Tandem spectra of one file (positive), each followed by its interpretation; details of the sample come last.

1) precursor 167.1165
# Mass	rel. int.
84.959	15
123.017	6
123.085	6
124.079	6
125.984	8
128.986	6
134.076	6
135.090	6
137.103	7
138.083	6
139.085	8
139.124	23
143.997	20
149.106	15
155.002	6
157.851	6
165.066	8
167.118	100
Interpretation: Best ion formula, uncertain: C9H15N2O+. A better scan would help confirm this. Retention time: 2.8 min.

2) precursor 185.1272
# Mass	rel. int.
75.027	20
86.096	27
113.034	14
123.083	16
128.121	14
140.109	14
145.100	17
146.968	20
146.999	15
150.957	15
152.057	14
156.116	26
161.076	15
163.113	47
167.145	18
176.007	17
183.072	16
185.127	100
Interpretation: Fragments with one fitting formula: 86.096 C5H12N+. Commonly read as 86.096 (leucine or isoleucine immonium), though other structures fit. Retention time: 3.1 min.

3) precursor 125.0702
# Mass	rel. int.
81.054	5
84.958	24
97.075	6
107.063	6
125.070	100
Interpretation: Ion formula C6H9N2O+; adduct and structure open. A better scan would help confirm this. Retention time: 3.9 min.

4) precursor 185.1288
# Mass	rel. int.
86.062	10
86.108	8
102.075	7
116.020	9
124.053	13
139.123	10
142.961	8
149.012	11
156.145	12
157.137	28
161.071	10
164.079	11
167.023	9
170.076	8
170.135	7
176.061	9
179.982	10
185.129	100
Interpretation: Ion formula C9H17N2O2+; adduct and structure open. A better scan would help confirm this. Retention time: 4.1 min.

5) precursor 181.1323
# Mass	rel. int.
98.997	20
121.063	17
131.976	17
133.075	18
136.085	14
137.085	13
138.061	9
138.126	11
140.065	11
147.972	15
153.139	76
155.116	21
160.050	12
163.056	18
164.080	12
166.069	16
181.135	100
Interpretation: Precursor loses HNCO to 138.126. Fragments with one fitting formula: 153.139 C9H17N2+. Tentative formulas, best first: C10H17N2O+ (score 0.17, explains 38%). Retention time: 4.4 min.

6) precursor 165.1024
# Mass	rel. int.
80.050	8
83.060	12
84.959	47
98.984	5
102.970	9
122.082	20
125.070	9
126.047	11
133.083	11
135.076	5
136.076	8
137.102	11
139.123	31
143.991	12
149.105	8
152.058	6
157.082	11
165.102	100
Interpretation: Best ion formula, uncertain: C9H13N2O+. A better scan would help confirm this. Some main peaks are unassigned, so the spectrum may be mixed. Retention time: 4.6 min.

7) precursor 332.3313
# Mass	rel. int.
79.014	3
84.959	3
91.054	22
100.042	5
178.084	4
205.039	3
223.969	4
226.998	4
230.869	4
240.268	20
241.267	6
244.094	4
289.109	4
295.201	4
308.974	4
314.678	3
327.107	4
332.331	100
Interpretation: Tentatively Benzyl-dimethyl-tetradecylammonium, CCCCCCCCCCCCCC[N+](C)(C)Cc1ccccc1 or a related isomer (C23H42N, [M]+). Retention time: 4.9 min.

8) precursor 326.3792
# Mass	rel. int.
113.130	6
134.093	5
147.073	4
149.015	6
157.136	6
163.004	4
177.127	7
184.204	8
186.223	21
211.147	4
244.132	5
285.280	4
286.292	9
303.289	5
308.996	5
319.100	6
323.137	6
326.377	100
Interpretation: Tentatively Didecyl-dimethylammonium, CCCCCCCCCC[N+](C)(C)CCCCCCCCCC or a related isomer (C22H48N, [M]+). Retention time: 5.2 min.

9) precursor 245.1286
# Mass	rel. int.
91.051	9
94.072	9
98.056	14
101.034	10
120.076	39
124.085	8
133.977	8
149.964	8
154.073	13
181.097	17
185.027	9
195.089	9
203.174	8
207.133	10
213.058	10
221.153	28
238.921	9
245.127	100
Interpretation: Best ion formula, uncertain: C14H17N2O2+. Retention time: 6.1 min.

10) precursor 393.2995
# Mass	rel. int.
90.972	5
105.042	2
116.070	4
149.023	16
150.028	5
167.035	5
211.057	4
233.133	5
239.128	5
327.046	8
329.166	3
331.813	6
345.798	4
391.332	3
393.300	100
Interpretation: Best ion formula, uncertain: C22H42NaO4+. A better scan would help confirm this. Retention time: 7.6 min.

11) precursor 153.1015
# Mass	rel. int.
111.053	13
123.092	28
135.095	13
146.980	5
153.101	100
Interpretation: Likely formula C8H12N2O ([M+H]+, ion C8H13N2O+). Retention time: 7.6 min.

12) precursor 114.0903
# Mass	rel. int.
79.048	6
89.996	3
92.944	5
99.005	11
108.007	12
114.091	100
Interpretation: Best ion formula, uncertain: C6H12NO+. A better scan would help confirm this. Retention time: 8.1 min.

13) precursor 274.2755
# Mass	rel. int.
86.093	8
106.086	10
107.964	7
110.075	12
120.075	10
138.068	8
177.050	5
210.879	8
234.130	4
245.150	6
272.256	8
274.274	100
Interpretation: Ion formula C16H36NO2+; adduct and structure open. A better scan would help confirm this. Retention time: 8.6 min.

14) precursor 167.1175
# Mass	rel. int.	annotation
84.110	8
102.052	11
107.965	6
120.078	33
124.087	100
125.081	9
125.960	6
133.059	11
137.106	9	C8H13N2+ (loss of CH2O)
138.105	8
139.086	6	C7H11N2O+ (loss of C2H4)
139.124	8	C8H15N2+ (loss of CO)
140.128	11
150.011	10
150.065	5
167.119	58	precursor
Interpretation: Best ion formula, uncertain: C9H15N2O+. This spectrum alone may not be enough to confirm it. Retention time: 9.0 min.

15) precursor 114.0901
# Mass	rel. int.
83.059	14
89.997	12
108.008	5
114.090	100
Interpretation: Best ion formula, uncertain: C6H12NO+. A better scan would help confirm this. Retention time: 9.7 min.

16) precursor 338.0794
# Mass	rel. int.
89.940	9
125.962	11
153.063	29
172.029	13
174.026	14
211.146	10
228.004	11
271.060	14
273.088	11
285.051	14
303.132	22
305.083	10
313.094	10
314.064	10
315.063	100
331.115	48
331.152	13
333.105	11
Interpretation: Unknown. Retention time: 10.3 min.

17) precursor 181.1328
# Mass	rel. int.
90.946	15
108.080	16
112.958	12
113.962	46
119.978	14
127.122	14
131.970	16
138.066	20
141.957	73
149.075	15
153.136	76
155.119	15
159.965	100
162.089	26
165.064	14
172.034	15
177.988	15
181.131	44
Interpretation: Precursor loses CO to 153.136. Fragments with one fitting formula: 155.119 C8H15N2O+, 127.122 C7H15N2+. Retention time: 10.5 min.

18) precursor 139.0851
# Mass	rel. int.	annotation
109.075	15	C6H9N2+ (loss of CH2O)
109.090	10
110.083	7
116.970	8
118.969	6
121.074	8	C7H9N2+ (loss of H2O)
139.085	100	precursor
Interpretation: Likely formula C7H10N2O ([M+H]+, ion C7H11N2O+). A better scan would help confirm this. Retention time: 12.1 min.
Candidates for C7H10N2O [M+H]+, with the chance of each: (3-amino-5-methyl-4-pyridinyl)methanol, Cc1cncc(N)c1CO 22% | 3-(2-methyl-1H-imidazol-5-yl)prop-2-en-1-ol, Cc1ncc(C=CCO)[nH]1 7% | [2-(1H-imidazol-2-yl)cyclopropyl]methanol, OCC1CC1c1ncc[nH]1 3% | none of these 68%

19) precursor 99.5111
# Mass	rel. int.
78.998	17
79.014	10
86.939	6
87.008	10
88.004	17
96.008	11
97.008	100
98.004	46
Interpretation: Unassigned. Retention time: 12.1 min.

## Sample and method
Acquired on: maXis 4G
Study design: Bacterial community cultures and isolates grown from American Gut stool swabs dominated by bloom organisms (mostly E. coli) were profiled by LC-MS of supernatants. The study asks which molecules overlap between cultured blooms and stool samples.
Sample: run type: blank
Study: AMG Bloom Attack
